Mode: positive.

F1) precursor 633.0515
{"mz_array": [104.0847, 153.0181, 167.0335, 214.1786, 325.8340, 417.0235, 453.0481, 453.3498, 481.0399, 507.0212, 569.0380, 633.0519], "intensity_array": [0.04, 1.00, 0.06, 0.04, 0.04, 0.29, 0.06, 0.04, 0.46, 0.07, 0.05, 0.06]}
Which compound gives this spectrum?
Formula candidates: C30H17O16+ (81% of fragment height). If right, neutral C30H16O16, [M+H]+. Assuming C30H17O16+: peaks explained: 481.0399 C23H13O12+, 453.0481 C22H13O11+, 153.0181 C7H5O4+. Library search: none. Eluted at 346 s.

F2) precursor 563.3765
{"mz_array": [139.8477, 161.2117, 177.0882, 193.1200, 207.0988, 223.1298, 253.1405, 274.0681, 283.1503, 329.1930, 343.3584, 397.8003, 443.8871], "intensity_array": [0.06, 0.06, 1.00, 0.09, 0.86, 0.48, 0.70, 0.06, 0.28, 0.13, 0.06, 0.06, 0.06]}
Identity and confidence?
Formula candidates: C27H56NaO10+ (75% of fragment height). If right, neutral C27H56O10, [M+Na]+. Assuming C27H56NaO10+: assigned ions: 343.3584 C22H47O2+, 329.1930 C15H30NaO6+. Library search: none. Eluted at 375 s.

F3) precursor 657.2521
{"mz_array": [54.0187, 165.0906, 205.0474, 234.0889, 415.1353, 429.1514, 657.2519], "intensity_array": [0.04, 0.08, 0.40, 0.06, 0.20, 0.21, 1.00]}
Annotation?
Likely formula C32H42O13 ([M+Na]+, ion C32H42NaO13+). Eluted at 310 s.
Peak assignments: 165.0906 C10H13O2+ | 205.0474 C9H10NaO4+ | 234.0889 C13H14O4+• | 415.1353 C20H24NaO8+ | 429.1514 C21H26NaO8+ | 657.2519 precursor
Ranked candidates for C32H42O13 [M+Na]+: COc1cc(C(O)C(CO)Oc2c(OC)cc(C(O)C(CO)Oc3c(OC)cc(CCCO)cc3OC)cc2OC)ccc1O (in silico): 0.13 | not listed: 0.87

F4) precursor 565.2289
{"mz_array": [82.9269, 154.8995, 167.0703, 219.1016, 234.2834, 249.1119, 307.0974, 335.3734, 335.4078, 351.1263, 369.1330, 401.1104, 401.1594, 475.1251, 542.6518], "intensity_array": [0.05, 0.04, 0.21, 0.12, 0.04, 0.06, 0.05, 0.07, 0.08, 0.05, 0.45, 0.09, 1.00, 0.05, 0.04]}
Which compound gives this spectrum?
Likely formula C28H36O12 ([M+H]+, ion C28H37O12+). Eluted at 290 s.
Peak assignments: 167.0703 C9H11O3+ | 219.1016 C13H15O3+ | 249.1119 C14H17O4+ | 307.0974 C19H15O4+ | 369.1330 C21H21O6+ | 401.1104 C17H21O11+ | 401.1594 C22H25O7+

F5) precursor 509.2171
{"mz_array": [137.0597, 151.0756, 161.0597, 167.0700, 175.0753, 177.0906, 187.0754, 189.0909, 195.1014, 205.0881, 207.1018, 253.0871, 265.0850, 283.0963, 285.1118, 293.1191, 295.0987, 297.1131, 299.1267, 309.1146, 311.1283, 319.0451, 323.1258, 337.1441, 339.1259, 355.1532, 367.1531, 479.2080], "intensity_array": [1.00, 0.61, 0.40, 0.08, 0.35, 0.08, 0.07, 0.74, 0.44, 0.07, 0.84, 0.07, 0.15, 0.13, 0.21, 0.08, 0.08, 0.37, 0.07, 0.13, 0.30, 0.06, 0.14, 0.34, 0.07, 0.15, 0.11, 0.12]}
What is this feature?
Likely formula C29H32O8 ([M+H]+, ion C29H33O8+). Eluted at 280 s.
Peak assignments: 137.0597 C8H9O2+ | 151.0756 C9H11O2+ | 161.0597 C10H9O2+ | 167.0700 C9H11O3+ | 175.0753 C11H11O2+ | 177.0906 C11H13O2+ | 187.0754 C12H11O2+ | 189.0909 C12H13O2+ | 195.1014 C11H15O3+ | 207.1018 C12H15O3+ | 253.0871 C16H13O3+ | 265.0850 C17H13O3+ | 283.0963 C17H15O4+ | 285.1118 C17H17O4+ | 297.1131 C18H17O4+ | 299.1267 C18H19O4+ | 311.1283 C19H19O4+ | 319.0451 C15H11O8+ | 337.1441 C21H21O4+ | 355.1532 C21H23O5+ | 367.1531 C22H23O5+ | 479.2080 C28H31O7+ (CH2O lost)

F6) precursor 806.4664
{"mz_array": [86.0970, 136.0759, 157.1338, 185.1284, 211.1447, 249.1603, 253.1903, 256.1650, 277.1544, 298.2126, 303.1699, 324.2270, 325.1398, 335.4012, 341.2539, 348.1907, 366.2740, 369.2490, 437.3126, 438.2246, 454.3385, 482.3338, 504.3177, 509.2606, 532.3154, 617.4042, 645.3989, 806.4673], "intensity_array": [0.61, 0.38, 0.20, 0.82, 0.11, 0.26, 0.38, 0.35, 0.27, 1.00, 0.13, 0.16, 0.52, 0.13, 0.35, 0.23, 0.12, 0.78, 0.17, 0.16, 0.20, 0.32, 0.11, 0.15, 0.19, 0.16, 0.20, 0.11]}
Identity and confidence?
The ion is C43H68NO13+. A better scan would help confirm this. Eluted at 315 s.

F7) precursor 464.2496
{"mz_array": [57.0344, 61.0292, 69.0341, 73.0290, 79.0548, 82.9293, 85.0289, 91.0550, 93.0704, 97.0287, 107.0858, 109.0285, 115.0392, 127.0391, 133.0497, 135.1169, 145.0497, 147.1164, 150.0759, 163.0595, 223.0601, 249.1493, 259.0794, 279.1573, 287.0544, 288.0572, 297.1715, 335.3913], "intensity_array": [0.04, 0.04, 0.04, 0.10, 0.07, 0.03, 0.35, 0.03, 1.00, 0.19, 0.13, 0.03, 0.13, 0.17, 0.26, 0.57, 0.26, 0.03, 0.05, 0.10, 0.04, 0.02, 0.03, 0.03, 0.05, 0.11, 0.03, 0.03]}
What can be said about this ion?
[M+NH4]+ of C21H34O10; a weak lead is CC1(C)C2C=C(COC3OC(COC4OCC(O)(CO)C4O)C(O)C(O)C3O)CC1C2 or something close to it. Likely class: Prenol lipids. Eluted at 311 s.
Peak assignments: 57.0344 C3H5O+ | 61.0292 C2H5O2+ | 73.0290 C3H5O2+ | 79.0548 C6H7+ | 85.0289 C4H5O2+ | 93.0704 C7H9+ | 97.0287 C5H5O2+ | 107.0858 C8H11+ | 115.0392 C5H7O3+ | 127.0391 C6H7O3+ | 133.0497 C5H9O4+ | 135.1169 C10H15+ | 145.0497 C6H9O4+ | 150.0759 C5H12NO4+ | 163.0595 C6H11O5+
Ranked candidates for C21H34O10 [M+NH4]+: CC1(C)C2CC=C(COC3OC(COC4OCC(O)(CO)C4O)C(O)C(O)C3O)C1C2: 0.07 | CC1(C)C2CC=C(COC3OC(COC4OC(CO)C(O)C4O)C(O)C(O)C3O)C1C2: 0.06 | CC1(C)C2C=C(COC3OC(COC4OCC(O)(CO)C4O)C(O)C(O)C3O)CC1C2: 0.06 | CC1(C)C2CC=C(COC3OC(COC4OCC(O)C(O)C4O)C(O)C(O)C3O)C1C2: 0.05 | not listed: 0.76

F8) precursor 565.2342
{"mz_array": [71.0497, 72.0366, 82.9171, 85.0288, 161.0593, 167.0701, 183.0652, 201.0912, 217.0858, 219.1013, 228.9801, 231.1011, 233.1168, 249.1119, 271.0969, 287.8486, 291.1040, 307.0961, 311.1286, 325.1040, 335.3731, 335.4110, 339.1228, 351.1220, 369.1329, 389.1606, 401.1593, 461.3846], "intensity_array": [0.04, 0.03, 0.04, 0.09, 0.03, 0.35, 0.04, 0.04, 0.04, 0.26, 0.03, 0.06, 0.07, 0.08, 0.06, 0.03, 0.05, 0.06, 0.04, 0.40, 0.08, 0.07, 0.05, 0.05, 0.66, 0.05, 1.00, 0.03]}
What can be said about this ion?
Fragments with one fitting formula: 85.0288 C4H5O2+. Formula candidates: C22H37N4O13+ (89% of fragment height). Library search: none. Eluted at 284 s.

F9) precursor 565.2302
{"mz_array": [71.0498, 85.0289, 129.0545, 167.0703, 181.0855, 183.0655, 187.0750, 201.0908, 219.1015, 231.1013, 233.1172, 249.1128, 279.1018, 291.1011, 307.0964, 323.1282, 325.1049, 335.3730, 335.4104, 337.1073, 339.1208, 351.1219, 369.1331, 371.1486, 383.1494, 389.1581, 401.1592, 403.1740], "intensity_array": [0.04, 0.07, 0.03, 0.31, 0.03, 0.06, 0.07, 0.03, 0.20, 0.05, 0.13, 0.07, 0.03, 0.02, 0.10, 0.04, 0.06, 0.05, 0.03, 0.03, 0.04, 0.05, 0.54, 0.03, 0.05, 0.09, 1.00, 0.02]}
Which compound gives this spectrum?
Likely formula C28H36O12 ([M+H]+, ion C28H37O12+). Eluted at 285 s.
Peak assignments: 71.0498 C4H7O+ | 85.0289 C4H5O2+ | 167.0703 C9H11O3+ | 183.0655 C9H11O4+ | 187.0750 C12H11O2+ | 219.1015 C13H15O3+ | 231.1013 C14H15O3+ | 233.1172 C14H17O3+ | 249.1128 C14H17O4+ | 307.0964 C19H15O4+ | 323.1282 C20H19O4+ | 369.1331 C21H21O6+ | 383.1494 C22H23O6+ | 389.1581 C21H25O7+ | 401.1592 C22H25O7+

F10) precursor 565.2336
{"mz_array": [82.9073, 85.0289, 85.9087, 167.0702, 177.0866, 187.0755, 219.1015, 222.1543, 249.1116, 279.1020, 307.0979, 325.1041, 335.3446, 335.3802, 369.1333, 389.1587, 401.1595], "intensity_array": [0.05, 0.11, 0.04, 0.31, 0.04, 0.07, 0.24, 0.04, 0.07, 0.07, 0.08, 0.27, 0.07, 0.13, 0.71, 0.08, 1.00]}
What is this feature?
Fragments with one fitting formula: 85.0289 C4H5O2+. Formula candidates: C22H37N4O13+ (81% of fragment height). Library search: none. Eluted at 283 s.

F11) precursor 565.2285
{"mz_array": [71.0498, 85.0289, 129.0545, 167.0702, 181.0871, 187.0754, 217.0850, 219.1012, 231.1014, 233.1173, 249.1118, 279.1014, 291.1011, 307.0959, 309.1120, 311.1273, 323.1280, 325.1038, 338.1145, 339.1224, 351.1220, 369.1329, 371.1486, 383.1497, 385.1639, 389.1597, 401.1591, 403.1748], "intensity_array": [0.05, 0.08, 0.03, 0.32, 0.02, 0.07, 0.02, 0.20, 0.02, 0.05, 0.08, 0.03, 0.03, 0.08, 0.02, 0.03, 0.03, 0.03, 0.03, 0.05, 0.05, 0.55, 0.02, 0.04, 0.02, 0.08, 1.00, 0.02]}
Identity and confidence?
Likely formula C28H36O12 ([M+H]+, ion C28H37O12+). Eluted at 286 s.
Peak assignments: 71.0498 C4H7O+ | 85.0289 C4H5O2+ | 167.0702 C9H11O3+ | 187.0754 C12H11O2+ | 219.1012 C13H15O3+ | 233.1173 C14H17O3+ | 249.1118 C14H17O4+ | 307.0959 C19H15O4+ | 339.1224 C20H19O5+ | 369.1329 C21H21O6+ | 389.1597 C21H25O7+ | 401.1591 C22H25O7+

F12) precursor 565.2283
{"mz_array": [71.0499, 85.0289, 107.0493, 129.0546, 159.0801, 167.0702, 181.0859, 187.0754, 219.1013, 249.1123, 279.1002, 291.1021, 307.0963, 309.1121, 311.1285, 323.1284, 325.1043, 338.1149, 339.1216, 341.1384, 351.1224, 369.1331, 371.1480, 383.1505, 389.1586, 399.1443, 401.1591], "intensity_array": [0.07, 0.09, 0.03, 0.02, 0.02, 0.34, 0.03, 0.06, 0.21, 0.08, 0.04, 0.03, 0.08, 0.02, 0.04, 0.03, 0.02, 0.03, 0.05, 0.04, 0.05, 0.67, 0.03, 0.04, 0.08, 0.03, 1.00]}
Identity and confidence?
Likely formula C28H36O12 ([M+H]+, ion C28H37O12+). Eluted at 287 s.
Peak assignments: 71.0499 C4H7O+ | 85.0289 C4H5O2+ | 167.0702 C9H11O3+ | 187.0754 C12H11O2+ | 219.1013 C13H15O3+ | 249.1123 C14H17O4+ | 307.0963 C19H15O4+ | 339.1216 C20H19O5+ | 369.1331 C21H21O6+ | 389.1586 C21H25O7+ | 401.1591 C22H25O7+

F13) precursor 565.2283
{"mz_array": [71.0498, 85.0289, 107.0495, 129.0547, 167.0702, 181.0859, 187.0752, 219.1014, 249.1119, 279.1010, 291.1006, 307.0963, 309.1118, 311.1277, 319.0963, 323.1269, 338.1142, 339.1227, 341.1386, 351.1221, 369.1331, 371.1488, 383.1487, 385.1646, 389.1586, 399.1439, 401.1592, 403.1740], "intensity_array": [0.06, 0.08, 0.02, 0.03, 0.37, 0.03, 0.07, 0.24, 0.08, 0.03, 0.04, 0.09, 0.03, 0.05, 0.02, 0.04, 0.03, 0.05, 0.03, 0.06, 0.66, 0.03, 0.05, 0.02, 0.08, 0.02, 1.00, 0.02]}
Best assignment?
Likely formula C28H36O12 ([M+H]+, ion C28H37O12+). Eluted at 288 s.
Peak assignments: 71.0498 C4H7O+ | 85.0289 C4H5O2+ | 167.0702 C9H11O3+ | 187.0752 C12H11O2+ | 219.1014 C13H15O3+ | 249.1119 C14H17O4+ | 307.0963 C19H15O4+ | 311.1277 C19H19O4+ | 323.1269 C20H19O4+ | 339.1227 C20H19O5+ | 369.1331 C21H21O6+ | 383.1487 C22H23O6+ | 389.1586 C21H25O7+ | 401.1592 C22H25O7+

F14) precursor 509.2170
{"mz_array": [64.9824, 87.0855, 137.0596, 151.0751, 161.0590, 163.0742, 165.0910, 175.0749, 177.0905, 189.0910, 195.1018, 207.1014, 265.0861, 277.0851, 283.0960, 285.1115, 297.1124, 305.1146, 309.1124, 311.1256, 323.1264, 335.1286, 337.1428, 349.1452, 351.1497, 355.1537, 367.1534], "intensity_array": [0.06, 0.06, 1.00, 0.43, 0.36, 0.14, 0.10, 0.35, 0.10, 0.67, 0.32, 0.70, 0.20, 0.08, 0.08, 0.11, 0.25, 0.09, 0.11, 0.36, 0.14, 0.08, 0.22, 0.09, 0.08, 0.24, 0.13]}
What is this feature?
Likely formula C29H32O8 ([M+H]+, ion C29H33O8+). Eluted at 281 s.
Peak assignments: 137.0596 C8H9O2+ | 151.0751 C9H11O2+ | 161.0590 C10H9O2+ | 165.0910 C10H13O2+ | 175.0749 C11H11O2+ | 177.0905 C11H13O2+ | 189.0910 C12H13O2+ | 195.1018 C11H15O3+ | 207.1014 C12H15O3+ | 265.0861 C17H13O3+ | 277.0851 C18H13O3+ | 283.0960 C17H15O4+ | 285.1115 C17H17O4+ | 297.1124 C18H17O4+ | 309.1124 C19H17O4+ | 323.1264 C20H19O4+ | 335.1286 C21H19O4+ | 337.1428 C21H21O4+ | 349.1452 C22H21O4+ | 355.1537 C21H23O5+ | 367.1534 C22H23O5+

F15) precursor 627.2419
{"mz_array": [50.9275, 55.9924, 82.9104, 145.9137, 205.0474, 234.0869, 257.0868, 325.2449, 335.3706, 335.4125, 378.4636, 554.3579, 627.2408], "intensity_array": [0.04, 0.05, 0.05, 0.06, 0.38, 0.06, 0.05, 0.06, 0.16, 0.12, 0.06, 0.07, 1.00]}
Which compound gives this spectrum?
Best ion formula, uncertain: C31H40NaO12+. Eluted at 298 s.

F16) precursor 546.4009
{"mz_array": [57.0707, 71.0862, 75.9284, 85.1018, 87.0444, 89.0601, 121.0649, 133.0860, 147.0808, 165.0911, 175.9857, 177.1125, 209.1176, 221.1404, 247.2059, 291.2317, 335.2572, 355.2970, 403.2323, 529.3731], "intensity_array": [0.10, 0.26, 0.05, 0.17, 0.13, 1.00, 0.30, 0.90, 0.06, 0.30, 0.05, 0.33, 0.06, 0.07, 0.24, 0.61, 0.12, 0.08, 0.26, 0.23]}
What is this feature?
[M+NH4]+ of C29H52O8; a weak lead is CCCCCCCCCc1ccc(OCCOCCOCCOCCOCCOCCOCCO)cc1 or something close to it. Eluted at 436 s.
Peak assignments: 57.0707 C4H9+ | 71.0862 C5H11+ | 85.1018 C6H13+ | 87.0444 C4H7O2+ | 121.0649 C8H9O+ | 147.0808 C10H11O+ | 165.0911 C10H13O2+ | 209.1176 C12H17O3+ | 247.2059 C17H27O+ | 291.2317 C19H31O2+ | 403.2323 C20H35O8+ | 529.3731 C29H53O8+ (NH3 lost)
Ranked candidates for C29H52O8 [M+NH4]+: CCCCCCCCCc1ccc(OCCOCCOCCOCCOCCOCCOCCO)cc1: 0.22 | CCCCCCC(C)(C)c1ccc(OCCOCCOCCOCCOCCOCCOCCO)cc1: 0.18 | not listed: 0.60

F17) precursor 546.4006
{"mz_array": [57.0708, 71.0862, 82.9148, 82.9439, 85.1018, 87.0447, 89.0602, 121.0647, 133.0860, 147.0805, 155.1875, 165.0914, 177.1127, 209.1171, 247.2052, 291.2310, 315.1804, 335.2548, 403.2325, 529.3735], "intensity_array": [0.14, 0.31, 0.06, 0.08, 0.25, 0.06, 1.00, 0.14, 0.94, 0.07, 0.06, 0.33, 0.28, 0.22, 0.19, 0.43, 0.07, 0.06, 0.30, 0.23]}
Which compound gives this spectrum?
[M+NH4]+ of C29H52O8; a weak lead is CCCCCCCCCc1ccc(OCCOCCOCCOCCOCCOCCOCCO)cc1 or something close to it. Likely class: Benzene and substituted derivatives. Eluted at 436 s.
Peak assignments: 57.0708 C4H9+ | 71.0862 C5H11+ | 85.1018 C6H13+ | 87.0447 C4H7O2+ | 121.0647 C8H9O+ | 147.0805 C10H11O+ | 165.0914 C10H13O2+ | 209.1171 C12H17O3+ | 247.2052 C17H27O+ | 291.2310 C19H31O2+ | 315.1804 C16H27O6+ | 403.2325 C20H35O8+ | 529.3735 C29H53O8+ (NH3 lost)
Ranked candidates for C29H52O8 [M+NH4]+: CCCCCCCCCc1ccc(OCCOCCOCCOCCOCCOCCOCCO)cc1: 0.22 | CCCCCCC(C)(C)c1ccc(OCCOCCOCCOCCOCCOCCOCCO)cc1: 0.18 | not listed: 0.60

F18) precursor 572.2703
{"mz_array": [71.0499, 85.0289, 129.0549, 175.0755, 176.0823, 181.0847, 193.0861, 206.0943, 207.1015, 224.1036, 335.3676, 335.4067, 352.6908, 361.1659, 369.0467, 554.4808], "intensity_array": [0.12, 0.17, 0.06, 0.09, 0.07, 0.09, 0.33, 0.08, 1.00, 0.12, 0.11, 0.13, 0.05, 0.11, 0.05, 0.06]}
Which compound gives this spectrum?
Likely formula C27H38O12 ([M+NH4]+, ion C27H42NO12+). Likely class: Lignan glycosides. A better scan would help confirm this. Eluted at 293 s.
Peak assignments: 71.0499 C4H7O+ | 85.0289 C4H5O2+ | 129.0549 C6H9O3+ | 175.0755 C11H11O2+ | 193.0861 C11H13O3+ | 207.1015 C12H15O3+ | 224.1036 C12H16O4+• | 361.1659 C20H25O6+
Ranked candidates for C27H38O12 [M+NH4]+: COc1cc(CC(CO)Oc2c(OC)cc(CCCO)cc2OC)ccc1OC1OC(CO)C(O)C(O)C1O (in silico): 0.12 | not listed: 0.88

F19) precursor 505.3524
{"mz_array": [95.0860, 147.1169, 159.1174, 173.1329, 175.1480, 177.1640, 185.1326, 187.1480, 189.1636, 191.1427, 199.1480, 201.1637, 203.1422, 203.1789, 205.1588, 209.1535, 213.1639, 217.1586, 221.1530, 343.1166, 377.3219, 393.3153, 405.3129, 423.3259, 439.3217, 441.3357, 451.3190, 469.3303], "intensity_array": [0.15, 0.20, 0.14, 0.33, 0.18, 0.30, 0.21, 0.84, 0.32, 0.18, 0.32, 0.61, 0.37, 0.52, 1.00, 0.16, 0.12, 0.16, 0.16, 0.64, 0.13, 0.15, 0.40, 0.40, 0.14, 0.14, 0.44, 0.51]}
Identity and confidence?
[M+H]+ of C30H48O6; a weak lead is Arjungenin, CC1(C)CCC2(C(=O)O)CCC3(C)C(=CCC4C5(C)CC(O)C(O)C(C)(CO)C5CCC43C)C2C1O or something close to it. Eluted at 302 s.
Peak assignments: 95.0860 C7H11+ | 147.1169 C11H15+ | 159.1174 C12H15+ | 173.1329 C13H17+ | 175.1480 C13H19+ | 177.1640 C13H21+ | 185.1326 C14H17+ | 187.1480 C14H19+ | 189.1636 C14H21+ | 191.1427 C13H19O+ | 199.1480 C15H19+ | 201.1637 C15H21+ | 203.1422 C14H19O+ | 203.1789 C15H23+ | 205.1588 C14H21O+ | 209.1535 C13H21O2+ | 213.1639 C16H21+ | 217.1586 C15H21O+ | 221.1530 C14H21O2+ | 377.3219 C28H41+ | 393.3153 C28H41O+ | 423.3259 C29H43O2+ (CH6O4 lost) | 439.3217 C29H43O3+ (CH6O3 lost) | 441.3357 C29H45O3+ (CH2O2 + H2O lost) | 451.3190 C30H43O3+ (3 H2O lost) | 469.3303 C30H45O4+ (2 H2O lost)
Ranked candidates for C30H48O6 [M+H]+: Myrianthic acid, CC1CCC2(C(=O)O)CCC3(C)C(=CCC4C5(C)CC(O)C(O)C(C)(CO)C5CCC43C)C2C1(C)O: 0.15 | Arjungenin, CC1(C)CCC2(C(=O)O)CCC3(C)C(=CCC4C5(C)CC(O)C(O)C(C)(CO)C5CCC43C)C2C1O: 0.10 | 1,2,3,19-Tetrahydroxyurs-12-en-28-oic acid, CC1CCC2(C(=O)O)CCC3(C)C(=CCC4C5(C)C(O)C(O)C(O)C(C)(C)C5CCC43C)C2C1(C)O: 0.04 | not listed: 0.71

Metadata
Sample origin: Vaccinium macrocarpon
Acquired on: Orbitrap Fusion
Sample: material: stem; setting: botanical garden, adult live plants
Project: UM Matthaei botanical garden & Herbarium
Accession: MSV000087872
